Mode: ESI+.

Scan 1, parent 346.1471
strong (>30%): 346.147 [C13H25NNaO8+ (precursor)]
medium (5-30%): 302.157 [C12H25NNaO6+ (loss of CO2)] 288.142 [C11H23NNaO6+ (loss of C2H2O2)]
Annotation: C13H25NNaO8+; most likely C13H25NO8 as [M+Na]+. No structure assigned. Another ion of the same compound would help confirm this. Estimated probability 0.72. Retention 1.9 min.

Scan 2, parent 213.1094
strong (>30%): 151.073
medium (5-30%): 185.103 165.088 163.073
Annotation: Unassigned. Retention 2.0 min.

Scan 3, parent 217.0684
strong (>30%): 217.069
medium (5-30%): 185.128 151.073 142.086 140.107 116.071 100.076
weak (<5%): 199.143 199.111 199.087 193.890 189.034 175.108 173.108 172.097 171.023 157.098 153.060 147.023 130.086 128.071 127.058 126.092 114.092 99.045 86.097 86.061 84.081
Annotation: Fragments with one fitting formula: 86.061 C4H8NO+. Retention 1.0 min.

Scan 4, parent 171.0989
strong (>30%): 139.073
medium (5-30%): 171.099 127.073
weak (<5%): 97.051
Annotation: Likely 2-N-(methoxymethyl)-1,3,5-triazine-2,4,6-triamine, COCNc1nc(N)nc(N)n1 (C5H10N6O, [M+H]+). Class: Triazines. Estimated probability 0.72. Retention 1.0 min.
Ranked candidates for C5H10N6O [M+H]+: 2-N-(methoxymethyl)-1,3,5-triazine-2,4,6-triamine, COCNc1nc(N)nc(N)n1, p=0.72; something else, p=0.28

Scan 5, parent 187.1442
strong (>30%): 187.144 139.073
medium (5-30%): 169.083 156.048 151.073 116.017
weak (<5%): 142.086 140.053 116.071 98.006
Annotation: Tentative composition C9H19N2O2+. A better scan would help confirm this. Retention 1.0 min.

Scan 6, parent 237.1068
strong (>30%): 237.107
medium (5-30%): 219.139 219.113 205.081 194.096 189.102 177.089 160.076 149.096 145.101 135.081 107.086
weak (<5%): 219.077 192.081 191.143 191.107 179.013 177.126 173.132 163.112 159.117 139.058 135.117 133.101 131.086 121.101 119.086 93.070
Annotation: The ion is C7H14N6NaO2+. Another ion of the same compound would help confirm this. Retention 1.5 min.

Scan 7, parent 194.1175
strong (>30%): 194.117 [C11H16NO2+ (precursor)]
medium (5-30%): 176.106 [C11H14NO+ (loss of H2O)] 138.058 91.055 [C7H7+ (loss of C4H9NO2)]
weak (<5%): 177.103 176.089 176.070 170.973 166.086 [C9H12NO2+ (loss of C2H4)] 162.091 [C10H12NO+ (loss of CH4O)] 162.054 152.071 [C8H10NO2+ (loss of C3H6)] 152.056 149.107 148.112 [C10H14N+ (loss of CH2O2)] 148.076 [C9H10NO+ (loss of C2H6O)] 136.076 [C8H10NO+ (loss of C3H6O)] 136.061 135.091 134.097 [C9H12N+ (loss of C2H4O2)] 134.060 [C8H8NO+ (loss of C3H8O)] 121.089 [C8H11N+•] 121.032 120.081 [C8H10N+ (loss of C3H6O2)] 108.081 [C7H10N+ (loss of C4H6O2)] 102.056 [C4H8NO2+ (loss of C7H8)] 94.066 [C6H8N+ (loss of C5H8O2)] 80.050 [C5H6N+ (loss of C6H10O2)]
Annotation: The ion is C11H16NO2+. Estimated probability 0.99. Retention 2.0 min.

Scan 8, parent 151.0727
strong (>30%): 151.072 [C5H7N6+ (precursor)]
medium (5-30%): 89.060 84.056 [C3H6N3+ (loss of C2HN3)]
weak (<5%): 134.060 133.076 128.019 127.050 124.062 123.092 123.080 122.046 110.060 109.076 105.070 105.004 102.067 100.025 97.051 95.061 82.041 [C3H4N3+ (loss of C2H3N3)]
Annotation: Tentative composition C5H7N6+. May be an in-source fragment. Estimated probability 0.62. Retention 1.1 min.

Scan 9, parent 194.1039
strong (>30%): 194.103 [C8H12N5O+ (precursor)] 136.062 [C5H6N5+ (loss of C3H6O)]
medium (5-30%): 176.106 147.064 145.050
weak (<5%): 179.094 176.093 176.082 176.070 170.973 167.056 166.086 158.096 150.092 148.076 146.060 142.978 135.091 134.060 127.039 124.051 [C5H6N3O+ (loss of C3H6N2)] 99.045 85.029 81.034 [C5H5O+ (loss of C3H7N5)]
Annotation: C8H12N5O+; most likely C8H11N5O as [M+H]+. No structure assigned. A better scan would help confirm this. Estimated probability 0.76. Retention 1.1 min.
Ranked candidates for C8H11N5O [M+H]+: CC(O)Cn1cnc2c(N)ncnc21, p=0.10; something else, p=0.90

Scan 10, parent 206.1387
strong (>30%): 206.139 [C9H20NO4+ (precursor)]
medium (5-30%): 188.092 174.112 [C8H16NO3+ (loss of CH4O)] 174.077 170.081 156.065 148.097 [C6H14NO3+ (loss of C3H6O)] 146.081 [C6H12NO3+ (loss of C3H8O)] 132.066 [C5H10NO3+ (loss of C4H10O)] 130.086 [C6H12NO2+ (loss of C3H8O2)] 128.071 [C6H10NO2+ (loss of C3H10O2)] 126.055 [C6H8NO2+ (loss of C3H12O2)] 116.071 [C5H10NO2+ (loss of C4H10O2)] 114.055 113.060 [C6H9O2+ (loss of C3H11NO2)] 112.076 [C6H10NO+ (loss of C3H10O3)] 111.044 [C6H7O2+ (loss of C3H13NO2)] 110.060 [C6H8NO+ (loss of C3H12O3)] 102.092 [C5H12NO+ (loss of C4H8O3)] 100.076 [C5H10NO+ (loss of C4H10O3)] 98.061 [C5H8NO+ (loss of C4H12O3)] 97.029 [C5H5O2+ (loss of C4H15NO2)] 96.045 [C5H6NO+ (loss of C4H14O3)] 88.076 [C4H10NO+ (loss of C5H10O3)] 86.061 [C4H8NO+ (loss of C5H12O3)] 84.045 [C4H6NO+ (loss of C5H14O3)] 83.050 [C5H7O+ (loss of C4H13NO3)]
weak (<5%): 156.102 [C8H14NO2+ (loss of CH6O2)]
Annotation: The ion is C9H20NO4+. Estimated probability 0.90. Retention 1.0 min.

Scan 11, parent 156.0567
strong (>30%): 156.057 [C6H7FN3O+ (precursor)]
medium (5-30%): 139.030 [C6H4FN2O+ (loss of NH3)] 129.046 [C5H6FN2O+ (loss of HCN)] 114.055 114.046 [C4H5FN3+ (loss of C2H2O)] 113.051 [C5H6FN2+ (loss of HNCO)] 88.040 86.097 86.041 [C4H5FN+ (loss of C2H2N2O)] 84.081
weak (<5%): 138.128 138.091 138.055 136.051 [C6H6N3O+ (loss of HF)] 130.041 [C4H5FN3O+ (loss of C2H2)] 128.118 115.031 [C4H4FN2O+ (loss of C2H3N)] 114.092 114.035 [C5H5FNO+ (loss of CH2N2)] 111.036 [C5H4FN2+ (loss of CH3NO)] 110.097 110.060 98.097 97.029 96.045 [C5H6NO+ (loss of CHFN2)] 93.045 87.036 [C3H4FN2+ (loss of C3H3NO)] 83.050 [C5H7O+ (loss of CFN3)]
Annotation: Tentative composition C6H7FN3O+. Estimated probability 0.67. Retention 1.9 min.

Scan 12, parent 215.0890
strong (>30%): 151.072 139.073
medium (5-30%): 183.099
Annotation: Precursor loses CH2O2 + H2O to 151.072. Retention 1.2 min.

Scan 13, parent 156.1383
strong (>30%): 156.138 [C9H18NO+ (precursor)]
medium (5-30%): 114.055 98.097 [C6H12N+ (loss of C3H6O)] 83.050 [C5H7O+ (loss of C4H11N)]
weak (<5%): 139.112 [C9H15O+ (loss of NH3)] 139.075 138.128 [C9H16N+ (loss of H2O)] 138.091 138.055 124.076 111.044 110.097 [C7H12N+ (loss of C2H6O)] 110.060 100.076 [C5H10NO+ (loss of C4H8)] 98.072 97.065 [C6H9O+ (loss of C3H9N)] 97.029 96.081 [C6H10N+ (loss of C3H8O)] 96.045 86.061 [C4H8NO+ (loss of C5H10)] 84.081 [C5H10N+ (loss of C4H8O)] 84.045 [C4H6NO+ (loss of C5H12)] 82.066 [C5H8N+ (loss of C4H10O)]
Annotation: C9H18NO+; most likely C9H17NO as [M+H]+. No structure assigned. Estimated probability 0.83. Retention 1.1 min.

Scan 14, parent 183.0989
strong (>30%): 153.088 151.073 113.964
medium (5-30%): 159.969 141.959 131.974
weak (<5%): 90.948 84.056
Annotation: Tentative composition C6H11N6O+. Another ion of the same compound would help confirm this. Estimated probability 0.77. Retention 1.0 min.

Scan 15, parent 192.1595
strong (>30%): 192.159 [C9H22NO3+ (precursor)]
medium (5-30%): 134.118 [C6H16NO2+ (loss of C3H6O)] 116.107 [C6H14NO+ (loss of C3H8O2)] 102.092 [C5H12NO+ (loss of C4H10O2)] 98.097 [C6H12N+ (loss of C3H10O3)]
weak (<5%): 174.149 [C9H20NO2+ (loss of H2O)] 174.112 174.102 174.090 164.107 160.097 160.050 150.066 148.133 [C7H18NO2+ (loss of C2H4O)] 148.075 146.096 142.086 132.102 [C6H14NO2+ (loss of C3H8O)] 132.081 128.019 118.086 [C5H12NO2+ (loss of C4H10O)] 116.071 100.076 [C5H10NO+ (loss of C4H12O2)] 99.044 [C5H7O2+ (loss of C4H15NO)] 98.061 [C5H8NO+ (loss of C4H14O2)] 88.076 [C4H10NO+ (loss of C5H12O2)] 86.061 [C4H8NO+ (loss of C5H14O2)] 84.081 [C5H10N+ (loss of C4H12O3)]
Annotation: C9H22NO3+; most likely C9H21NO3 as [M+H]+. No structure assigned. Estimated probability 0.77. Retention 1.1 min.

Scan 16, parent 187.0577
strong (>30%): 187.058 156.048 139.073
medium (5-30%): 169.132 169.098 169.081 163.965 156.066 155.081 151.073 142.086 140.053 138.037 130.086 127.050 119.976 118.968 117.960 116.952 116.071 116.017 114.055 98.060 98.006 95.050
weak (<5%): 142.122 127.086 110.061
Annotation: Tentative composition C6H12NaO5+. A better scan would help confirm this. Retention 1.0 min.

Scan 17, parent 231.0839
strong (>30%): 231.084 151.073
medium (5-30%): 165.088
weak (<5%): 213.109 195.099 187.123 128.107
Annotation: No confident match or formula. Retention 1.1 min.

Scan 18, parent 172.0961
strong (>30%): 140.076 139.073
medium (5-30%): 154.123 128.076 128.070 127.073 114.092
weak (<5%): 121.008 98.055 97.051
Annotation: Tentative composition C8H14NO3+. A better scan would help confirm this. Much of the strong signal is not assigned to this ion. Retention 1.0 min.

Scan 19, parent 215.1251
strong (>30%): 151.072 139.072
medium (5-30%): 215.124 [C7H15N6O2+ (precursor)] 183.099 [C6H11N6O+ (loss of CH4O)]
weak (<5%): 153.088
Annotation: [M+H]+ of C7H14N6O2; a weak lead is 2-N,4-N-bis(methoxymethyl)-1,3,5-triazine-2,4,6-triamine, COCNc1nc(N)nc(NCOC)n1 or something close to it. Estimated probability 0.50. Retention 1.3 min.
Ranked candidates for C7H14N6O2 [M+H]+: 2-N,2-N-bis(methoxymethyl)-1,3,5-triazine-2,4,6-triamine, COCN(COC)c1nc(N)nc(N)n1, p=0.30; 2-N,4-N-bis(methoxymethyl)-1,3,5-triazine-2,4,6-triamine, COCNc1nc(N)nc(NCOC)n1, p=0.30; something else, p=0.40

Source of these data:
Source given for the study: environmental samples
Acquired on: Q Exactive
Preparation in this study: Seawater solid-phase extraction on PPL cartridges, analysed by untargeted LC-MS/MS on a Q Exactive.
This injection: extract: PPL solid-phase extraction; material: coastal sea water DOM
Project: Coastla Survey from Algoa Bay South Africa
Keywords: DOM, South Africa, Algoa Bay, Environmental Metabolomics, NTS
